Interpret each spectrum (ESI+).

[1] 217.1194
dominant [30-100%]	217.119 [C10H13N6+ precursor], 176.093 [C8H10N5+ (loss of C2H3N)], 175.098 [C9H11N4+ (loss of CH2N2)]
intermediate [10-30%]	177.101 [C8H11N5+•], 134.071 [C7H8N3+ (loss of C3H5N3)], 149.082 [C7H9N4+ (loss of C3H4N2)], 135.067 [C6H7N4+ (loss of C4H6N2)]
minor [0-10%]	190.109 [C9H12N5+ (loss of HCN)], 200.093 [C10H10N5+ (loss of NH3)], 81.045 [C4H5N2+ (loss of C6H8N4)]
-> Tentative composition C10H13N6+. Estimated probability 0.74. tR 1411 s.

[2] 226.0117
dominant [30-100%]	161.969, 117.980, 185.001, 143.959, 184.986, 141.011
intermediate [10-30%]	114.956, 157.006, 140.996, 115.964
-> Reads as inorganic or metal-containing ion. Estimated probability 0.80. tR 1412 s.

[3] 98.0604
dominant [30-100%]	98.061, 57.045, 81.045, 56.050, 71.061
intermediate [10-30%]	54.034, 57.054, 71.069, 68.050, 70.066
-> Tentative composition C5H8NO+. Another ion of the same compound would help confirm this. tR 1413 s.

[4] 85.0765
dominant [30-100%]	85.077 [C4H9N2+ precursor]
intermediate [10-30%]	68.050 [C4H6N+ (loss of NH3)], 58.066 [C3H8N+ (loss of HCN)]
minor [0-10%]	56.050 [C3H6N+ (loss of CH3N)], 76.092
-> Likely formula C4H8N2 ([M+H]+, ion C4H9N2+). Estimated probability 0.71. tR 1413 s.
Ranked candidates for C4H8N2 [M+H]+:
- 4-aminobutanenitrile, N#CCCCN, p=0.11
- 2-methylpropane-1,3-diimine, CC(C=N)C=N, p=0.04
- something else, p=0.85

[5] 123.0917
dominant [30-100%]	82.053, 123.092 [C7H11N2+ precursor]
intermediate [10-30%]	81.045 [C4H5N2+ (loss of C3H6)]
minor [0-10%]	96.056, 96.064, 95.061 [C5H7N2+ (loss of C2H4)], 54.035 [C3H4N+ (loss of C4H7N)], 80.050, 96.081, 114.067
-> Likely formula C7H10N2 ([M+H]+, ion C7H11N2+). Estimated probability 0.82. tR 1413 s.
Ranked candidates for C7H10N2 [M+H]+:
- N-prop-2-enyl-1H-pyrrol-2-amine, C=CCNc1ccc[nH]1, p=0.26
- N-prop-2-enyl-1H-pyrrol-3-amine, C=CCNc1cc[nH]c1, p=0.11
- N-prop-2-enylpyrrol-1-amine, C=CCNn1cccc1, p=0.04
- something else, p=0.59

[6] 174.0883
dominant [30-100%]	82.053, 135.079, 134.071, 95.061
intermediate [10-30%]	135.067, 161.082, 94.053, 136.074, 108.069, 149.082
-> Low-mass fragments fit 135.067 C6H7N4+, 134.071 C7H8N3+, 95.061 C5H7N2+. No confident formula. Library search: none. tR 1415 s.

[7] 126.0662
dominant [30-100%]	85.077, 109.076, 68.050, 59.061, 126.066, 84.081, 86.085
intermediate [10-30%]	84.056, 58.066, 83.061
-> Likely formula C5H7N3O ([M+H]+, ion C5H8N3O+). tR 1415 s.

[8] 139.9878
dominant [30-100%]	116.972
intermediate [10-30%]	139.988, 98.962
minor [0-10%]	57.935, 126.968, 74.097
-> Probably not a sample metabolite as such: nickel adduct ion, NiC4H6N2+. Estimated probability 0.60. tR 1416 s.

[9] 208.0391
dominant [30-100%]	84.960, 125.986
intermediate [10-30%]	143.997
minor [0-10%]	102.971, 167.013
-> Reads as inorganic or metal-containing ion. Estimated probability 0.80. tR 1417 s.

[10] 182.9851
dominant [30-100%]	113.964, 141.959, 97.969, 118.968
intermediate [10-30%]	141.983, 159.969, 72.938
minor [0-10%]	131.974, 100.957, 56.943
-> Probably not a sample metabolite as such: iron adduct ion, FeC5H7N2O2+. Estimated probability 0.93. tR 1417 s.

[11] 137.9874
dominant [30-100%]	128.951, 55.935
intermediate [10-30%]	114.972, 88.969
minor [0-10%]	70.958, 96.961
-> Reads as inorganic or metal-containing ion. Estimated probability 0.80. tR 1419 s.

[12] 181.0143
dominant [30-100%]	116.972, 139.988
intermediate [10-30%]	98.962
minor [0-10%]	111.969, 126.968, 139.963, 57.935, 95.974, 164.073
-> Reads as inorganic or metal-containing ion. Estimated probability 0.80. tR 1419 s.

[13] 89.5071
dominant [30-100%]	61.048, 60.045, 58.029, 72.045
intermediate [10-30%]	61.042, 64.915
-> No confident formula. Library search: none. tR 1420 s.

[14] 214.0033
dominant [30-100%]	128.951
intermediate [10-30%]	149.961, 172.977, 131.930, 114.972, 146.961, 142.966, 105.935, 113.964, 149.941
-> Reads as inorganic or metal-containing ion. Estimated probability 0.80. tR 1421 s.

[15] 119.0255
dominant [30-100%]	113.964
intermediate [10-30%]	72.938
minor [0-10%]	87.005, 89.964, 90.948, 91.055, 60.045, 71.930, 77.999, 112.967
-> Reads as inorganic or metal-containing ion. Estimated probability 0.80. tR 1421 s.

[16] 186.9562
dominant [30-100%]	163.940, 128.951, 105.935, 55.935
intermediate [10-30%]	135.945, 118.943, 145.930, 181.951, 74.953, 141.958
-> Reads as inorganic or metal-containing ion. Estimated probability 0.80. tR 1422 s.

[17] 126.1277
dominant [30-100%]	126.128 [C8H16N+ precursor], 83.086 [C6H11+ (loss of C2H5N)]
intermediate [10-30%]	84.960, 55.055 [C4H7+ (loss of C4H9N)]
minor [0-10%]	103.980, 102.949, 69.045, 84.938, 102.957, 113.964
-> Composition C8H16N+; not identified further. This scan alone may not settle the call. Estimated probability 0.97. tR 1422 s.

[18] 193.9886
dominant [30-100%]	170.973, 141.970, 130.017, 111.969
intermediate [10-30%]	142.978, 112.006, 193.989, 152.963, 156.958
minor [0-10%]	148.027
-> Reads as inorganic or metal-containing ion. Estimated probability 0.80. tR 1423 s.

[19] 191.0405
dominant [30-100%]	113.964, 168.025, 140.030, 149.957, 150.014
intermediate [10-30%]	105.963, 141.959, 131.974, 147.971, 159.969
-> Reads as inorganic or metal-containing ion. Estimated probability 0.80. tR 1424 s.

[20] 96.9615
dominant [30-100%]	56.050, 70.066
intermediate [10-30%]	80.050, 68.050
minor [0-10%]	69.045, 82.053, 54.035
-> No confident formula. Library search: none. tR 1426 s.

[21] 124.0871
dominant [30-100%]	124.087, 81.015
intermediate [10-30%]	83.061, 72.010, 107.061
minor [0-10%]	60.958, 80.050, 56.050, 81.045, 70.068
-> Composition C6H10N3+; not identified further. tR 1426 s.

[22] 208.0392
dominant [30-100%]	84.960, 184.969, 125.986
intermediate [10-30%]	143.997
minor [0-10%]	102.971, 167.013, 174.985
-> Probably not a sample metabolite as such: calcium adduct ion, CaC7H10N3O2+. Estimated probability 0.66. tR 1427 s.

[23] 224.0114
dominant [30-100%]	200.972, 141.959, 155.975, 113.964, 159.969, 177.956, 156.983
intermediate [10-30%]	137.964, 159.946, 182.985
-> Reads as inorganic or metal-containing ion. Estimated probability 0.80. tR 1428 s.

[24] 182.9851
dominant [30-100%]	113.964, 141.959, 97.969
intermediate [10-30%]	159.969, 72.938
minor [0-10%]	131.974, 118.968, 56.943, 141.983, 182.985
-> Reads as inorganic or metal-containing ion. Estimated probability 0.80. tR 1428 s.

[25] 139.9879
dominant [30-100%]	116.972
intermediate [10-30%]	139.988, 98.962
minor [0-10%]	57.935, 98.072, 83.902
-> Reads as inorganic or metal-containing ion. This scan alone may not settle the call. Estimated probability 0.78. tR 1428 s.

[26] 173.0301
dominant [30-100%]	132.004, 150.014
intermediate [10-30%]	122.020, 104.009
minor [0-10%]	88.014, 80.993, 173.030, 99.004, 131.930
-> Reads as inorganic or metal-containing ion. This scan alone may not settle the call. Estimated probability 0.78. tR 1429 s.

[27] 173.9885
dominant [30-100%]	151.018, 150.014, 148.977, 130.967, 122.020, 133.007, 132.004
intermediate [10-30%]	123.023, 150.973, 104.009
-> Reads as inorganic or metal-containing ion. Estimated probability 0.80. tR 1429 s.

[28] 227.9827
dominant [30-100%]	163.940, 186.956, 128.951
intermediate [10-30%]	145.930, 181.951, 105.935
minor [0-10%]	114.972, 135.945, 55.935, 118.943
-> Reads as inorganic or metal-containing ion. Estimated probability 0.80. tR 1429 s.

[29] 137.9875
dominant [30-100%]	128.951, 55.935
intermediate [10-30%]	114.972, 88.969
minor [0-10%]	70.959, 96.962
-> Reads as inorganic or metal-containing ion. Estimated probability 0.80. tR 1429 s.

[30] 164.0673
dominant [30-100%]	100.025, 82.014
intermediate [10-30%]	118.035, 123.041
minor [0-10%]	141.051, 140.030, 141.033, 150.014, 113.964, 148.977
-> Probably not a sample metabolite as such: magnesium adduct ion, MgC6H10N3O+. Estimated probability 0.56. tR 1429 s.

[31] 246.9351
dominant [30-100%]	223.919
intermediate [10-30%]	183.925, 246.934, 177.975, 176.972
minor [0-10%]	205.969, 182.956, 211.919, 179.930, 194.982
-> Reads as inorganic or metal-containing ion. Estimated probability 0.80. tR 1430 s.

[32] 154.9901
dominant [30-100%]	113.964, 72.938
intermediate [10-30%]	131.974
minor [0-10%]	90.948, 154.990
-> Reads as inorganic or metal-containing ion. Estimated probability 0.80. tR 1430 s.

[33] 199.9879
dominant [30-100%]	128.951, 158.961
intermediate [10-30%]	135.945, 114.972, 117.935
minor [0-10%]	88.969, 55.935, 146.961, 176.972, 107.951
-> Reads as inorganic or metal-containing ion. Estimated probability 0.80. tR 1430 s.

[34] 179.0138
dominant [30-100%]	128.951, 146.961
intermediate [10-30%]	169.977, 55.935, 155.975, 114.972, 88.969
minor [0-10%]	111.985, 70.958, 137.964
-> Reads as inorganic or metal-containing ion. Estimated probability 0.80. tR 1430 s.

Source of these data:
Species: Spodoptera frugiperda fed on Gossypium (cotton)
MS platform: Q Exactive
Preparation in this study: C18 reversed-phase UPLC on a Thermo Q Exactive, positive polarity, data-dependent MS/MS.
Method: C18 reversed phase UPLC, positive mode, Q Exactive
Material: larval midgut content
Title: Massive Cotton pos gutcontent faeces
